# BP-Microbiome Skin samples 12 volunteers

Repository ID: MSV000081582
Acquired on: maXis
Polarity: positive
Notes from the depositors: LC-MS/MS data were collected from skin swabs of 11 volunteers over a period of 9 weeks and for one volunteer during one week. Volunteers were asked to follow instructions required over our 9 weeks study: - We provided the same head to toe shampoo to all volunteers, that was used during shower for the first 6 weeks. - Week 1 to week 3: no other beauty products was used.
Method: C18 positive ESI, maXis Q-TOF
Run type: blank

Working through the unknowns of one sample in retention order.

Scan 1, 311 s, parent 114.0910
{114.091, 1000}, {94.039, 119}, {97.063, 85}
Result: Ion formula C6H12NO+; adduct and structure open. A better scan would help confirm this.

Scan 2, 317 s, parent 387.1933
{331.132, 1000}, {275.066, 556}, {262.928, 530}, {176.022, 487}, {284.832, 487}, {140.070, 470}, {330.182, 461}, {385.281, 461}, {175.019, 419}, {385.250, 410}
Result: Tentative composition C21H27N2O5+. A better scan would help confirm this.

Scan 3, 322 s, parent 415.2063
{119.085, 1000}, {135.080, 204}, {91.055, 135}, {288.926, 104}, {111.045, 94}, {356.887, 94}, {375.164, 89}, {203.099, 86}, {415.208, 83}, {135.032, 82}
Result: Likely formula C22H32O6 ([M+Na]+, ion C22H32NaO6+). A better scan would help confirm this. Estimated probability 0.77.
Peak assignments: 415.208: C22H32NaO6+ precursor | 135.080: C9H11O+ | 119.085: C9H11+ | 111.045: C6H7O2+ | 91.055: C7H7+
Possible structures for C22H32O6 [M+Na]+ (probability): CC(=O)OC1(C)C(OC(=O)C2(C)OC2C)CCC2(C)CC(=O)C(=C(C)C)CC21, p=25% | none of these, p=75%

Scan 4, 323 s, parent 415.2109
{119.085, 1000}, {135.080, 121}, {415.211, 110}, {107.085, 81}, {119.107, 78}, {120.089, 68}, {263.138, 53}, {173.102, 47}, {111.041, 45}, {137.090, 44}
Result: Likely formula C24H30O6 ([M+H]+, ion C24H31O6+). Estimated probability 0.78.
Peak assignments: 415.211: C24H31O6+ precursor | 135.080: C9H11O+ | 119.107: C6H15O2+ | 119.085: C9H11+ | 107.085: C8H11+

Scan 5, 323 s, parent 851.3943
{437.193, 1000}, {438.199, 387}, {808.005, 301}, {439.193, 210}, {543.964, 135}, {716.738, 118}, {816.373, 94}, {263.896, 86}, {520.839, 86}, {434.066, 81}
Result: Tentative composition C48H60NaO12+. Another ion of the same compound would help confirm this. Estimated probability 0.68.

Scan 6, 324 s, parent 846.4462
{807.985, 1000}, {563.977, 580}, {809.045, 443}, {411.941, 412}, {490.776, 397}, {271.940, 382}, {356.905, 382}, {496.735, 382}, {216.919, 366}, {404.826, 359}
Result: Tentative composition C48H64NO12+. Another ion of the same compound would help confirm this. Much of the strong signal is not assigned to this ion.

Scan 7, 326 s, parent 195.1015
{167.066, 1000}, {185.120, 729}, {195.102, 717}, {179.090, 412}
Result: Tentative composition C11H15O3+. A better scan would help confirm this.

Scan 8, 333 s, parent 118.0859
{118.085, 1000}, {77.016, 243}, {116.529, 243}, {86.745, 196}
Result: Tentative composition C5H12NO2+. A better scan would help confirm this.

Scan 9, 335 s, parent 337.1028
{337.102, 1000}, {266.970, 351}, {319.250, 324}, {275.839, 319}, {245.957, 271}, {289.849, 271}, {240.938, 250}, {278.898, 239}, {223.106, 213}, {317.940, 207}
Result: Tentative composition C18H18NaO5+. Another ion of the same compound would help confirm this. Much of the strong signal is not assigned to this ion.

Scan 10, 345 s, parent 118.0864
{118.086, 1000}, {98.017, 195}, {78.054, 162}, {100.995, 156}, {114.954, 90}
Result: Tentative composition C5H12NO2+.

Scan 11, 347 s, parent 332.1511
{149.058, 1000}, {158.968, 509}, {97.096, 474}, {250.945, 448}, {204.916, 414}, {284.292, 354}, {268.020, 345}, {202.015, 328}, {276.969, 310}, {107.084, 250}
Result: Tentative composition C18H22NO5+. A better scan would help confirm this. Much of the strong signal is not assigned to this ion.

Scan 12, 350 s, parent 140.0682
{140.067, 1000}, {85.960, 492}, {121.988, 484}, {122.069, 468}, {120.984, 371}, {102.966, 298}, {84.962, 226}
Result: Tentative composition C5H11NNaO2+. Another ion of the same compound would help confirm this. Much of the strong signal is not assigned to this ion.

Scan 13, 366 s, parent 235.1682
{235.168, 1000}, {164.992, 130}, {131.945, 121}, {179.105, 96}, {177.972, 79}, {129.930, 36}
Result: Ion formula C15H23O2+; adduct and structure open. A better scan would help confirm this.

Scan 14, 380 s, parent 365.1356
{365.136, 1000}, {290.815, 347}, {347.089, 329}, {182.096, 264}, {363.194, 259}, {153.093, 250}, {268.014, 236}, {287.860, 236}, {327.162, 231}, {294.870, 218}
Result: Tentative composition C20H22NaO5+. Another ion of the same compound would help confirm this. Much of the strong signal is not assigned to this ion.

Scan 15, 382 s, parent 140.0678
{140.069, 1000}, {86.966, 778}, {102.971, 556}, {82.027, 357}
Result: Tentative composition C5H11NNaO2+. Another ion of the same compound would help confirm this.

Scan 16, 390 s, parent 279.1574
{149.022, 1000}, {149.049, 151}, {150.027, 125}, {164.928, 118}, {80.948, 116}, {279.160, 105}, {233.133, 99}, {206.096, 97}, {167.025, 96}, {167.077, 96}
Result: Likely formula C16H22O4 ([M+H]+, ion C16H23O4+). Class: Benzene and substituted derivatives. A better scan would help confirm this. Estimated probability 0.89.
Peak assignments: 279.160: C16H23O4+ precursor | 149.022: C8H5O3+

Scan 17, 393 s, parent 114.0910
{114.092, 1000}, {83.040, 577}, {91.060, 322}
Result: Tentative composition C6H12NO+. A better scan would help confirm this.

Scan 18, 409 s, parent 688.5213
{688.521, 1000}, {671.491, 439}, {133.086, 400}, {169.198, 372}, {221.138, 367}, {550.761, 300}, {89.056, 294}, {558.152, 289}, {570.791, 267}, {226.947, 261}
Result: Tentative composition C34H74NO12+. Much of the strong signal is not assigned to this ion.

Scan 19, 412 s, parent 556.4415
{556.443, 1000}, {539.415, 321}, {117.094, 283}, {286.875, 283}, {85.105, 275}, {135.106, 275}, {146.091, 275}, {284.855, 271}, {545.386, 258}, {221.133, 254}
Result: Likely formula C28H58O9 ([M+NH4]+, ion C28H62NO9+). Much of the strong signal is not assigned to this ion.

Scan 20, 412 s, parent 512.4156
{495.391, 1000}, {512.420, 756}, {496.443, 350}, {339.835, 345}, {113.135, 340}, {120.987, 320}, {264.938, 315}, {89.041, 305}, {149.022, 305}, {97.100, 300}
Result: Ion formula C26H58NO8+; adduct and structure open. A better scan would help confirm this. Much of the strong signal is not assigned to this ion.

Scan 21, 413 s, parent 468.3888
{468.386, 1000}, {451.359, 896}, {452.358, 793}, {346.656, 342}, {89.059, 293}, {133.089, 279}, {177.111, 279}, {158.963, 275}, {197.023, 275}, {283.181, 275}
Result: Tentative composition C24H54NO7+. Much of the strong signal is not assigned to this ion.

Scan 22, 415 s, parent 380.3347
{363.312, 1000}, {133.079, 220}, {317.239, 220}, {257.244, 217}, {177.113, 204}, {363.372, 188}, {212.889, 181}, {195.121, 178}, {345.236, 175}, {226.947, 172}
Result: Tentative composition C20H46NO5+. A better scan would help confirm this. Much of the strong signal is not assigned to this ion.

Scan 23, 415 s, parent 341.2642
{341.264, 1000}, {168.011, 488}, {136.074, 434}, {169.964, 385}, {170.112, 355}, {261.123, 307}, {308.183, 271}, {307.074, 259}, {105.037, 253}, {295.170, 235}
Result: Tentative composition C18H38NaO4+. Another ion of the same compound would help confirm this. Much of the strong signal is not assigned to this ion.

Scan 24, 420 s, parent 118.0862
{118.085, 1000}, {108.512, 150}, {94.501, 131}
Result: Ion formula C5H12NO2+; adduct and structure open. A better scan would help confirm this.

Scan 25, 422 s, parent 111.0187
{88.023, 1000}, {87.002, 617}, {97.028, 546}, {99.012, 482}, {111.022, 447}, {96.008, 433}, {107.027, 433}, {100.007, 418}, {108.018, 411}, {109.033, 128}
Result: Unassigned.

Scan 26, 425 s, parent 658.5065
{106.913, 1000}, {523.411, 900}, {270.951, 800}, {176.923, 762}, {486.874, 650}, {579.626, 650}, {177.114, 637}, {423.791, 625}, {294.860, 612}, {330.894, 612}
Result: Tentative composition C33H72NO11+. A better scan would help confirm this. Much of the strong signal is not assigned to this ion.

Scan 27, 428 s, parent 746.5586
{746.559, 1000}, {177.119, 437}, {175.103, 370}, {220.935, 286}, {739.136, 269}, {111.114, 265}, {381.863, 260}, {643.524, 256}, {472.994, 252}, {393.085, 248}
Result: Tentative composition C37H80NO13+. A better scan would help confirm this. Much of the strong signal is not assigned to this ion.

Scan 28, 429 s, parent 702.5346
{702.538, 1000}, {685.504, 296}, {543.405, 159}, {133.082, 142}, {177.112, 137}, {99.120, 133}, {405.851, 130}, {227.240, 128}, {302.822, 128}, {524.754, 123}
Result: Tentative composition C35H76NO12+. A better scan would help confirm this. Much of the strong signal is not assigned to this ion.

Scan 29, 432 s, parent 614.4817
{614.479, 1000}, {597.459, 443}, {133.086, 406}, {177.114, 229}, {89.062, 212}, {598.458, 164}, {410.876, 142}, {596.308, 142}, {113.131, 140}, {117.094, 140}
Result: Tentative composition C31H68NO10+.

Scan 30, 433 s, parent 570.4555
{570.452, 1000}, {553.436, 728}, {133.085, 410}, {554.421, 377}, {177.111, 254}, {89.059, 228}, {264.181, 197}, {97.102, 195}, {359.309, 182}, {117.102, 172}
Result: Ion formula C29H64NO9+; adduct and structure open. A better scan would help confirm this.

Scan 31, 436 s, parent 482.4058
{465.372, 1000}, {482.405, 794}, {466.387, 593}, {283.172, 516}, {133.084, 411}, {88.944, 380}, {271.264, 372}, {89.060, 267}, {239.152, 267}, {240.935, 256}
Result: Ion formula C25H56NO7+; adduct and structure open. A better scan would help confirm this. Much of the strong signal is not assigned to this ion.

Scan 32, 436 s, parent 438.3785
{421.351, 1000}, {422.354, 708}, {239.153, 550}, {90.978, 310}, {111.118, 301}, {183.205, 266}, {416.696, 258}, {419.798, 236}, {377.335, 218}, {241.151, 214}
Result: Tentative composition C23H52NO6+. Another ion of the same compound would help confirm this. Much of the strong signal is not assigned to this ion.

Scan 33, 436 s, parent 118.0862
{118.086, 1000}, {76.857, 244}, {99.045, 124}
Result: Ion formula C5H12NO2+; adduct and structure open. A better scan would help confirm this.

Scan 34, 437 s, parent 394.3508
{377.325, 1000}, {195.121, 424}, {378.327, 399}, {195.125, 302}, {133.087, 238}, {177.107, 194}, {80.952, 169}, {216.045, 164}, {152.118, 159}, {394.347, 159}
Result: Ion formula C21H48NO5+; adduct and structure open. A better scan would help confirm this.
